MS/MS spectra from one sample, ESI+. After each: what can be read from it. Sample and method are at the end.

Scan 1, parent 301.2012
**High [above 20% of base peak]** 283.2825; 255.1743; 171.0652 [C8H11O4+ loss of C8H18O]; 153.0546 [C8H9O3+ loss of C8H20O2]; 143.0702 [C7H11O3+ loss of C9H18O2]; 125.0597 [C7H9O2+ loss of C9H20O3]; 111.0441 [C6H7O2+ loss of C10H22O3]; 105.0743; 104.0706
**Mid [5-20%]** 253.2717; 195.1168; 133.1011 [C10H13+ loss of C6H16O5]; 129.0544 [C6H9O3+ loss of C10H20O2]; 109.1014 [C8H13+ loss of C8H16O5]; 97.0648 [C6H9O+]; 95.0856 [C7H11+]; 85.1012 [C6H13+]; 81.0700 [C6H9+]
Annotation: Ion formula probably C16H29O5+. Another ion of the same compound would help confirm this. RT = 10.0 min

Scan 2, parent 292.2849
**High [above 20% of base peak]** 107.0703 [C4H11O3+ loss of C12H27N]; 89.0598; 85.1013 [C6H13+]
**Mid [5-20%]** 275.2582 [C16H35O3+ loss of NH3]; 90.0631
**Low [below 5%]** 151.0968
Annotation: C16H38NO3+; most likely C16H34O3 as [M+NH4]+. No structure assigned. RT = 10.4 min.
Possible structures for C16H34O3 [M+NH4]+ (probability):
- 2-(2-dodecoxyethoxy)ethanol, CCCCCCCCCCCCOCCOCCO: 0.33
- 2-[2-(10-methylundecoxy)ethoxy]ethanol, CC(C)CCCCCCCCCOCCOCCO: 0.04
- 2-[2-(9-methylundecoxy)ethoxy]ethanol, CCC(C)CCCCCCCCOCCOCCO: 0.03
- something else: 0.60

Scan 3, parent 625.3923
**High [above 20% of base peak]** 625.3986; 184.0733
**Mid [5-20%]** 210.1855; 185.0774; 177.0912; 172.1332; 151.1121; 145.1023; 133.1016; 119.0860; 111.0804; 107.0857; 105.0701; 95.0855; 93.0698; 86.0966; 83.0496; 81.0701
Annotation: By mass alone: 172.1332 C9H18NO2+, 151.1121 C10H15O+, 133.1016 C10H13+, 119.0860 C9H11+, 111.0804 C7H11O+, 107.0857 C8H11+, 105.0701 C8H9+, 95.0855 C7H11+, 93.0698 C7H9+, 86.0966 C5H12N+, 83.0496 C5H7O+, 81.0701 C6H9+. RT = 10.4 min

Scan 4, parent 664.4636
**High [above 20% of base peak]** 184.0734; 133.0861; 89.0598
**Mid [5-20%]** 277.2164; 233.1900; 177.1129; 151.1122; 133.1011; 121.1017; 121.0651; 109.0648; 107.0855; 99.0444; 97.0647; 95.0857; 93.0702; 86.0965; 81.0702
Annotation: By mass alone: 151.1122 C10H15O+, 133.1011 C10H13+, 133.0861 C6H13O3+, 121.1017 C9H13+, 121.0651 C8H9O+, 109.0648 C7H9O+, 107.0855 C8H11+, 99.0444 C5H7O2+, 97.0647 C6H9O+, 95.0857 C7H11+, 93.0702 C7H9+, 89.0598 C4H9O2+, 86.0965 C5H12N+, 81.0702 C6H9+. RT = 10.4 min

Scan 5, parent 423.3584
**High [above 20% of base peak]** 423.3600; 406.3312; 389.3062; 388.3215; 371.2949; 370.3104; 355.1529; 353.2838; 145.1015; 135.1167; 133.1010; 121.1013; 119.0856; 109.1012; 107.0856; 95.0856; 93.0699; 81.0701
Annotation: Formula candidates: C25H47N2O3+ (77% of fragment height). Top candidate: [M+H]+ of C25H46N2O3. If C25H47N2O3+: assigned ions: 406.3312 C25H44NO3+, 388.3215 C25H42NO2+, 370.3104 C25H40NO+, 145.1015 C11H13+, 135.1167 C10H15+, 133.1010 C10H13+, 121.1013 C9H13+, 119.0856 C9H11+, 109.1012 C8H13+, 107.0856 C8H11+, 95.0856 C7H11+, 93.0699 C7H9+, 81.0701 C6H9+. Neutral losses: NH3 to 406.3312, H2O + NH3 to 388.3215. RT = 10.1 min

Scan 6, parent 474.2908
**High [above 20% of base peak]** 474.2895 [precursor]; 405.1619; 341.2014; 210.1278 [C15H16N+]; 105.0699 [C8H9+]
**Mid [5-20%]** 428.1776; 423.1718; 387.1512; 270.2792 [C17H36NO+]; 224.1436 [C16H18N+]; 134.0964
**Low [below 5%]** 410.1667; 123.0804; 121.1013; 109.1012; 107.0855; 93.0700
Annotation: Ion formula probably C20H44NO11+. The call may need more than this one scan. RT = 10.1 min

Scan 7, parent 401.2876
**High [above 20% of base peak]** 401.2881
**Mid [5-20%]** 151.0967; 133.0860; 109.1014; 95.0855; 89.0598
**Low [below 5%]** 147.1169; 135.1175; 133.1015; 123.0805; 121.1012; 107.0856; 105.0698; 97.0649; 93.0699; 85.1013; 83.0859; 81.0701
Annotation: Formula candidates: C20H42NaO6+ (100% of fragment height). By mass alone: 151.0967 C6H15O4+, 147.1169 C11H15+, 135.1175 C10H15+, 133.1015 C10H13+, 133.0860 C6H13O3+, 123.0805 C8H11O+, 121.1012 C9H13+, 109.1014 C8H13+, 107.0856 C8H11+, 105.0698 C8H9+, 97.0649 C6H9O+, 95.0855 C7H11+, 93.0699 C7H9+, 89.0598 C4H9O2+, 85.1013 C6H13+, 83.0859 C6H11+, 81.0701 C6H9+. RT = 10.4 min

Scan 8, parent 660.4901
**High [above 20% of base peak]** 133.0860 [C6H13O3+]; 89.0598 [C4H9O2+]; 85.1013 [C6H13+]
**Mid [5-20%]** 177.1121 [C8H17O4+]; 117.0912 [C6H13O2+]; 87.0442 [C4H7O2+]
**Low [below 5%]** 643.4621; 141.1640; 83.0857
Annotation: Tentatively CCCCCCCCCCOCCOCCOCCOCCOCCOCCOCCOCCOCCOCCOCCO or a related isomer (C32H66O12, [M+NH4]+). RT = 10.3 min.
Possible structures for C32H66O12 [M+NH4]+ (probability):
- CCCCCCCCCCOCCOCCOCCOCCOCCOCCOCCOCCOCCOCCOCCO: 0.58
- something else: 0.42

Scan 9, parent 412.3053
**High [above 20% of base peak]** 228.1960 [C13H26NO2+ loss of C10H16O3]; 193.1587 [C13H21O+]; 175.1482 [C13H19+]; 109.1013 [C8H13+]; 95.0856 [C7H11+]
**Mid [5-20%]** 371.1620; 211.1693 [C13H23O2+]; 167.1066 [C10H15O2+]; 133.1013 [C10H13+]; 121.1013 [C9H13+]; 119.0857 [C9H11+]; 111.0805 [C7H11O+]; 107.0857 [C8H11+]; 97.1012 [C7H13+]; 97.0649 [C6H9O+]; 93.0700 [C7H9+]; 83.0858 [C6H11+]; 81.0702 [C6H9+]
Annotation: Ion formula probably C23H42NO5+. RT = 10.0 min

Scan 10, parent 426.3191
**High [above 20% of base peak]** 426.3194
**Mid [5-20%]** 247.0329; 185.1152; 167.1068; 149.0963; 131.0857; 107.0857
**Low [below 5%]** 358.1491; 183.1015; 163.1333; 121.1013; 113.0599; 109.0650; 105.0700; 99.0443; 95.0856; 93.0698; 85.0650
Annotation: By mass alone: 163.1333 C8H19O3+, 149.0963 C10H13O+, 131.0857 C10H11+, 121.1013 C9H13+, 113.0599 C6H9O2+, 109.0650 C7H9O+, 107.0857 C8H11+, 105.0700 C8H9+, 99.0443 C5H7O2+, 95.0856 C7H11+, 93.0698 C7H9+, 85.0650 C5H9O+. RT = 10.3 min

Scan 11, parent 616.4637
**High [above 20% of base peak]** 133.0860 [C6H13O3+]; 89.0598 [C4H9O2+]; 85.1013 [C6H13+]
**Mid [5-20%]** 273.2426 [C16H33O3+]; 262.2531 [C18H32N+]; 177.1122 [C8H17O4+]; 117.0910 [C6H13O2+]; 107.0856 [C8H11+]; 87.0442 [C4H7O2+]
**Low [below 5%]** 599.4358; 229.2160 [C14H29O2+]; 141.1636; 123.0805; 109.0647 [C7H9O+]; 104.1071; 99.0440; 95.0857; 93.0700
Annotation: Tentatively CCCCCCCCCCOCCOCCOCCOCCOCCOCCOCCOCCOCCOCCO or a related isomer (C30H62O11, [M+NH4]+). Likely class: Organooxygen compounds. RT = 10.3 min.
Possible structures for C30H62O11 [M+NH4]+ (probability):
- CCCCCCCCCCOCCOCCOCCOCCOCCOCCOCCOCCOCCOCCO: 0.35
- something else: 0.65

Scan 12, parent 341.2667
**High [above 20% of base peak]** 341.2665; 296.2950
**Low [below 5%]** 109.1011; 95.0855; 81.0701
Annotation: Ion formula C18H38NaO4+; adduct and structure open. Another ion of the same compound would help confirm this. RT = 10.4 min

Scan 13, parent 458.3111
**High [above 20% of base peak]** 145.1224 [C8H17O2+]; 121.0648 [C8H9O+]; 95.0856 [C7H11+]; 89.0598
**Mid [5-20%]** 261.1487; 250.1794 [C15H24NO2+]; 231.1593 [C12H23O4+]; 185.1179 [C10H17O3+]; 158.1179 [C8H16NO2+]; 149.0601 [C9H9O2+]; 125.0961 [C8H13O+]; 123.0805 [C8H11O+]; 121.1012 [C9H13+]; 111.0803 [C7H11O+]; 109.1013 [C8H13+]; 107.0856 [C8H11+]; 97.1013 [C7H13+]; 93.0700 [C7H9+]
Annotation: C24H44NO7+; most likely C24H40O7 as [M+NH4]+. No structure assigned. RT = 10.2 min.
Possible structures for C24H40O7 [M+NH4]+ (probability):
- CCCCOCCOCCOC(=O)CCCCCCC(O)OCCOc1ccccc1 (in silico): 0.10
- something else: 0.90

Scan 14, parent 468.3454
**High [above 20% of base peak]** 468.3462 [precursor]; 104.1070 [C5H14NO+]
**Mid [5-20%]** 184.0732 [C5H15NO4P+]; 95.0856 [C7H11+]; 86.0965 [C5H12N+]
**Low [below 5%]** 210.1851 [C13H24NO+]; 173.0809; 133.1012; 124.9999 [C2H6O4P+]; 121.1012; 119.0855; 109.1011 [C8H13+]; 107.0856 [C8H11+]; 99.0441; 93.0701 [C7H9+]; 85.0286; 81.0700 [C6H9+]
Annotation: Likely the lipid LPC O-15:0 (C23H50NO6P, [M+H]+). RT = 10.1 min

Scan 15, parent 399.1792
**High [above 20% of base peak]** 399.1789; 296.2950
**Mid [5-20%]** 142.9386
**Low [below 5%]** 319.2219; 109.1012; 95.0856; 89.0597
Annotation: Neutral losses: SO3 to 319.2219. By mass alone: 109.1012 C8H13+. RT = 10.4 min

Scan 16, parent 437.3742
**High [above 20% of base peak]** 437.3736; 420.3472; 403.3205; 402.3367; 385.3101; 384.3261; 367.2995; 145.1012; 121.1012; 109.1012; 95.0855; 81.0701
**Mid [5-20%]** 419.3631; 135.1168; 133.1012; 119.0855; 107.0855; 93.0699
Annotation: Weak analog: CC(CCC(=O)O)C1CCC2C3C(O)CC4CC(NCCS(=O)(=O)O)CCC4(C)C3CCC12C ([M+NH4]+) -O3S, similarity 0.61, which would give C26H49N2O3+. Formula candidates: C26H49N2O3+ (80% of fragment height). Top candidate: [M+H]+ of C26H48N2O3. If C26H49N2O3+: main product ions: 420.3472 C26H46NO3+, 419.3631 C26H47N2O2+, 402.3367 C26H44NO2+, 384.3261 C26H42NO+, 145.1012 C11H13+, 135.1168 C10H15+, 133.1012 C10H13+, 121.1012 C9H13+, 119.0855 C9H11+, 109.1012 C8H13+, 107.0855 C8H11+, 95.0855 C7H11+, 93.0699 C7H9+, 81.0701 C6H9+. Neutral losses: NH3 to 420.3472, H2O to 419.3631, H2O + NH3 to 402.3367. RT = 10.3 min

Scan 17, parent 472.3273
**High [above 20% of base peak]** 245.1749 [C13H25O4+]; 199.1329 [C11H19O3+]; 145.1224 [C8H17O2+]; 121.0649 [C8H9O+]; 89.0599
**Mid [5-20%]** 275.1643; 257.1537 [C17H21O2+]; 191.1068 [C12H15O2+]; 173.1174 [C9H17O3+]; 172.1333 [C9H18NO2+]; 155.1068 [C9H15O2+]; 149.0600 [C9H9O2+]; 139.1118 [C9H15O+]; 109.1013 [C8H13+]; 93.0700 [C7H9+]
**Low [below 5%]** 133.0648 [C9H9O+]; 121.1012 [C9H13+]; 101.0963 [C6H13O+]
Annotation: C25H46NO7+; most likely C25H42O7 as [M+NH4]+. No structure assigned. RT = 10.4 min

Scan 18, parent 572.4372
**High [above 20% of base peak]** 133.0860 [C6H13O3+]; 89.0598 [C4H9O2+]
**Mid [5-20%]** 555.4116 [C28H59O10+ loss of NH3]; 415.2538 [C18H39O10+ loss of C10H23N]; 177.1122 [C8H17O4+]; 87.0442 [C4H7O2+]; 85.1013 [C6H13+]
**Low [below 5%]** 221.1385; 141.1639; 117.0910 [C6H13O2+]
Annotation: Tentatively CCCCCCCCCCOCCOCCOCCOCCOCCOCCOCCOCCOCCO or a related isomer (C28H58O10, [M+NH4]+). RT = 10.3 min.
Possible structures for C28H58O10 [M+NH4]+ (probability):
- CCCCCCCCCCOCCOCCOCCOCCOCCOCCOCCOCCOCCO: 0.51
- CC(C)CCCCCCCOCCOCCOCCOCCOCCOCCOCCOCCOCCO: 0.04
- something else: 0.45

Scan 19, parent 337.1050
**High [above 20% of base peak]** 337.1050 [precursor]; 121.1013 [C9H13+]; 109.1012 [C8H13+]; 95.0854 [C7H11+]; 93.0700 [C7H9+]; 81.0701 [C6H9+]
**Mid [5-20%]** 319.2268; 301.2162; 175.0756 [C11H11O2+ loss of C7H7NaO3]; 159.1168 [C12H15+ loss of C6H3NaO5]; 149.1321; 135.1170 [C10H15+]; 133.1013 [C10H13+]; 123.1169; 123.0804 [C8H11O+]; 119.0857 [C9H11+]; 107.0858 [C8H11+]; 100.0756
Annotation: C18H18NaO5+; most likely C18H18O5 as [M+Na]+. No structure assigned. RT = 10.0 min

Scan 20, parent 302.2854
**High [above 20% of base peak]** 302.2830 [precursor]; 210.2216 [C14H28N+ loss of C7H8]; 84.0809 [C5H10N+]
**Mid [5-20%]** 228.1941; 134.0965 [C9H12N+ loss of C12H24]; 95.0853 [C7H11+]; 91.0543 [C7H7+]; 83.0855 [C6H11+]; 81.0699 [C6H9+]
**Low [below 5%]** 285.2054; 284.2940; 211.2296; 210.1847; 193.1581; 155.1426; 109.1007 [C8H13+ loss of C13H23N]; 105.0698 [C8H9+ loss of C13H27N]; 97.1011 [C7H13+]
Annotation: C21H36N+; most likely C21H36N as [M]+. No structure assigned. RT = 10.2 min.
Possible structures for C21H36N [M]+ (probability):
- benzyl-dodec-1-enyl-dimethylazanium, CCCCCCCCCCC=C[N+](C)(C)Cc1ccccc1: 0.30
- something else: 0.70

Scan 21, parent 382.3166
**High [above 20% of base peak]** 163.1331 [C8H19O3+]; 157.0777; 154.1227 [C9H16NO+]; 133.0860 [C6H13O3+]; 127.0753 [C7H11O2+]; 121.1012 [C9H13+]; 101.0598 [C5H9O2+]; 99.0804 [C6H11O+]; 89.0598 [C4H9O2+]
**Mid [5-20%]** 365.2907 [C19H41O6+ loss of NH3]; 172.1327 [C9H18NO2+]; 167.1068 [C10H15O2+]; 113.0598 [C6H9O2+]; 109.1013 [C8H13+]; 107.0855 [C8H11+]; 95.0855 [C7H11+]; 91.0543 [C7H7+]; 81.0700 [C6H9+]
Annotation: Ion formula C19H44NO6+; adduct and structure open. This scan alone may not settle the call. RT = 10.0 min

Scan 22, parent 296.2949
**High [above 20% of base peak]** 296.2950 [precursor]
**Mid [5-20%]** 279.2323; 237.2211 [C16H29O+ loss of C3H9N]; 219.2110 [C16H27+ loss of C3H11NO]; 169.1229; 135.1168 [C10H15+ loss of C9H23NO]; 127.1117 [C8H15O+ loss of C11H23N]; 109.1013 [C8H13+ loss of C11H25NO]; 97.1014 [C7H13+ loss of C12H25NO]; 95.0856 [C7H11+]; 83.0857 [C6H11+]; 81.0701 [C6H9+]
**Low [below 5%]** 153.1275 [C10H17O+ loss of C9H21N]; 149.1326 [C11H17+ loss of C8H21NO]; 123.1169 [C9H15+ loss of C10H23NO]; 121.1014 [C9H13+ loss of C10H25NO]; 107.0855 [C8H11+ loss of C11H27NO]; 85.1014 [C6H13+]
Annotation: Ion formula probably C19H38NO+. This scan alone may not settle the call. RT = 10.2 min

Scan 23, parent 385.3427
**High [above 20% of base peak]** 268.2636 [C17H34NO+ loss of C5H11NO2]
**Mid [5-20%]** 282.2791 [C18H36NO+ loss of C4H9NO2]; 185.1149
Annotation: C22H45N2O3+; most likely C22H45N2O3 as [M]+. No structure assigned. RT = 10.0 min.
Possible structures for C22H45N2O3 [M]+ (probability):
- CCCCCCCCCCCCCC(=O)NCCC[N+](C)(C)CC(=O)OC: 0.39
- something else: 0.61

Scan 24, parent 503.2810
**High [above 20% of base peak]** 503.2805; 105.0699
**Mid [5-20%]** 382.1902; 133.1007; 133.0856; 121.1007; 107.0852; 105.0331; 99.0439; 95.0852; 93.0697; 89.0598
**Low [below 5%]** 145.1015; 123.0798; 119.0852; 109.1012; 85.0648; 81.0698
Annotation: By mass alone: 145.1015 C11H13+, 133.1007 C10H13+, 121.1007 C9H13+, 119.0852 C9H11+, 109.1012 C8H13+, 107.0852 C8H11+, 105.0699 C8H9+, 99.0439 C5H7O2+, 95.0852 C7H11+, 93.0697 C7H9+, 89.0598 C4H9O2+, 85.0648 C5H9O+, 81.0698 C6H9+. RT = 10.0 min

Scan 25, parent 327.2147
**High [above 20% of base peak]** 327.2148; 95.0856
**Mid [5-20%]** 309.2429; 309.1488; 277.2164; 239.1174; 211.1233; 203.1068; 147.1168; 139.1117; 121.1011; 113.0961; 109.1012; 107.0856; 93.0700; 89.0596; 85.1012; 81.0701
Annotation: By mass alone: 147.1168 C11H15+, 139.1117 C9H15O+, 121.1011 C9H13+, 113.0961 C7H13O+, 109.1012 C8H13+, 107.0856 C8H11+, 95.0856 C7H11+, 93.0700 C7H9+, 89.0596 C4H9O2+, 85.1012 C6H13+, 81.0701 C6H9+. RT = 10.1 min

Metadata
MS platform: Q Exactive
Run type: blank
Dataset: DOM - Patagonia Fjord
